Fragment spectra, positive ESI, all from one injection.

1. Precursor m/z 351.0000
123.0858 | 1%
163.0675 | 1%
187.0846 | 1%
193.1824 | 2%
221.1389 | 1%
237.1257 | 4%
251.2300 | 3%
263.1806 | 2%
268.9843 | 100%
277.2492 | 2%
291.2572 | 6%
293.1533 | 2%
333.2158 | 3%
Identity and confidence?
Likely salt cluster ion: C8H12O8Na5+. This scan alone may not settle the call. It comes off at 156 s.

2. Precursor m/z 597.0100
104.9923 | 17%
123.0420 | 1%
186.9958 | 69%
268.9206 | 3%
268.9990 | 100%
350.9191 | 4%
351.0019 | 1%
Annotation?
Likely salt cluster ion: C14H21O14Na8+. It comes off at 156 s.

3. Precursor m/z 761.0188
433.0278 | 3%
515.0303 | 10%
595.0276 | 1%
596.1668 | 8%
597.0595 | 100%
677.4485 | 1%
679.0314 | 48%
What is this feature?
Likely salt cluster ion: C18H27O18Na10+. This scan alone may not settle the call. It comes off at 158 s.

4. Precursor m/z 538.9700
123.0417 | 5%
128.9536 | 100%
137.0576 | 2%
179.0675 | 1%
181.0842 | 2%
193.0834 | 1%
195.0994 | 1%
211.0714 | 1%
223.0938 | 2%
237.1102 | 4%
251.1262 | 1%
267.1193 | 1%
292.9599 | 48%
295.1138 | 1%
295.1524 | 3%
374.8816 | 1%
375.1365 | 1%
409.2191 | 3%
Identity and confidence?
Likely inorganic or metal-containing ion. This scan alone may not settle the call. It comes off at 170 s.

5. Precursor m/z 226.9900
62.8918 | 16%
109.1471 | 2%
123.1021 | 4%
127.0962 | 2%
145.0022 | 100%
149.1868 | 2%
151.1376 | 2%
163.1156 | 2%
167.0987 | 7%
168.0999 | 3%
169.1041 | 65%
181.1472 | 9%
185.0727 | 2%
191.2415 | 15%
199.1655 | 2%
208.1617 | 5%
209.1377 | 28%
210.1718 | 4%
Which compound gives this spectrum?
Likely inorganic or metal-containing ion. This scan alone may not settle the call. It comes off at 171 s.

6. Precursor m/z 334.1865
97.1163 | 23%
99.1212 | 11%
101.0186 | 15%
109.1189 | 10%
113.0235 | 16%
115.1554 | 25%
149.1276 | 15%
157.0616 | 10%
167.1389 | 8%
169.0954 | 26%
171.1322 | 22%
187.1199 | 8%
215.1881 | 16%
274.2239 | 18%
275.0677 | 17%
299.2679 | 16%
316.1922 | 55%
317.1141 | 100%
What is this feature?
Best ion formula, uncertain: C15H28NO7+. This scan alone may not settle the call. It comes off at 176 s.

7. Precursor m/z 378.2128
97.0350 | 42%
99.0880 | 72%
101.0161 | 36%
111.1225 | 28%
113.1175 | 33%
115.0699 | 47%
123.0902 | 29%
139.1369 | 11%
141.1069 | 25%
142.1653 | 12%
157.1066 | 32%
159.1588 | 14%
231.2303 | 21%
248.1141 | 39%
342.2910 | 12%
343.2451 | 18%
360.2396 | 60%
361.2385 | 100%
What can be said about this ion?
Best ion formula, uncertain: C17H32NO8+. This scan alone may not settle the call. It comes off at 185 s.

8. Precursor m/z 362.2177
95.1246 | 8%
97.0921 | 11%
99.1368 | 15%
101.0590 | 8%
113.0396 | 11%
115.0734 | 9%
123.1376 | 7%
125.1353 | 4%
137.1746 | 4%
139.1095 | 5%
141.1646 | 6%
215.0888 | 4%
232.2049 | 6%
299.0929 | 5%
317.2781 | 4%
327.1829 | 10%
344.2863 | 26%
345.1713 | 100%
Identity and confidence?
The ion is C17H32NO7+. This scan alone may not settle the call. It comes off at 185 s.

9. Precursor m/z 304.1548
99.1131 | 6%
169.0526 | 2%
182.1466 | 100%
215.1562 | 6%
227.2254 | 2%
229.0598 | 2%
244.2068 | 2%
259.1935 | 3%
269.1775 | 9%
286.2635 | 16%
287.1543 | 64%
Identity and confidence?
Best ion formula, uncertain: C17H22NO4+. This scan alone may not settle the call. It comes off at 199 s.

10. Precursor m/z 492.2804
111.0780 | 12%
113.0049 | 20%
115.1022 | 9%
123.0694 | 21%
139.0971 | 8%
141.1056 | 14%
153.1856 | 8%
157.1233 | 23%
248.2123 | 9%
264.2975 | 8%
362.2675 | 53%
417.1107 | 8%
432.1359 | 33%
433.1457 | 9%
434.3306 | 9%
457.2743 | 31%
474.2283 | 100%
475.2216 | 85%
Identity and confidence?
The ion is C23H42NO10+. This scan alone may not settle the call. It comes off at 202 s.

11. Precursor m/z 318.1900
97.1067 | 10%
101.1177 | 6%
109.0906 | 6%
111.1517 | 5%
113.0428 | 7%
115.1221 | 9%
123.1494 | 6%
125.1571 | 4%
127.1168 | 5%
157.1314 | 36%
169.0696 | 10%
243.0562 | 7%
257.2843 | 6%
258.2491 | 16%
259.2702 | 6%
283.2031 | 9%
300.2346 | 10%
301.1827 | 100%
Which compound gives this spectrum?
The ion is C15H28NO6+. This scan alone may not settle the call. It comes off at 209 s.

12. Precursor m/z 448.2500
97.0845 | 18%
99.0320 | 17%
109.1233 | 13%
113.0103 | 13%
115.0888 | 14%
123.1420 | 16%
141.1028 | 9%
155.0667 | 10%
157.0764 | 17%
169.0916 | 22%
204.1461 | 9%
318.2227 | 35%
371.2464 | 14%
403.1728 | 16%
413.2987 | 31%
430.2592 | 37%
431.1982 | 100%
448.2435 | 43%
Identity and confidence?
By mass alone: 157.0764 C10H9N2+, 141.1028 C7H13N2O+. No confident formula. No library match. It comes off at 230 s.

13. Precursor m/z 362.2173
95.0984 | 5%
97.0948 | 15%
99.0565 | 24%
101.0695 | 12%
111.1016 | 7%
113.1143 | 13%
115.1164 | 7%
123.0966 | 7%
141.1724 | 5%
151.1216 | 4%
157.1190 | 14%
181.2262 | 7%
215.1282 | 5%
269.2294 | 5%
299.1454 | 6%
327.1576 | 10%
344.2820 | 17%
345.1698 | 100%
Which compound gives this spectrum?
The ion is C17H32NO7+. This scan alone may not settle the call. Some main peaks are unassigned, so the spectrum may be mixed. It comes off at 235 s.

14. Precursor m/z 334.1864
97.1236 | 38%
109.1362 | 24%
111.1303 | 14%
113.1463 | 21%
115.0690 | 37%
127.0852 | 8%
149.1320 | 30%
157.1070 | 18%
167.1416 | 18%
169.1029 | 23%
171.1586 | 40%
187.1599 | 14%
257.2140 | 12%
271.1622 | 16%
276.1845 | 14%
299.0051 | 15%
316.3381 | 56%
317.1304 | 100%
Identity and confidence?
Best ion formula, uncertain: C15H28NO7+. This scan alone may not settle the call. Some main peaks are unassigned, so the spectrum may be mixed. It comes off at 236 s.

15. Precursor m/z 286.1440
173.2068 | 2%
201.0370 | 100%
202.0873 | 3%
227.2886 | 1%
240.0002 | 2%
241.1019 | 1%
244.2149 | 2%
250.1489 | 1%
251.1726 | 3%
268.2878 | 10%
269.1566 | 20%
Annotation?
Best ion formula, uncertain: C17H20NO3+. This scan alone may not settle the call. It comes off at 246 s.

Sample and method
Acquired on: LTQ Velos ETD
Method: LC-MS/MS lipidomics positive mode
Run type: pooled QC
Title: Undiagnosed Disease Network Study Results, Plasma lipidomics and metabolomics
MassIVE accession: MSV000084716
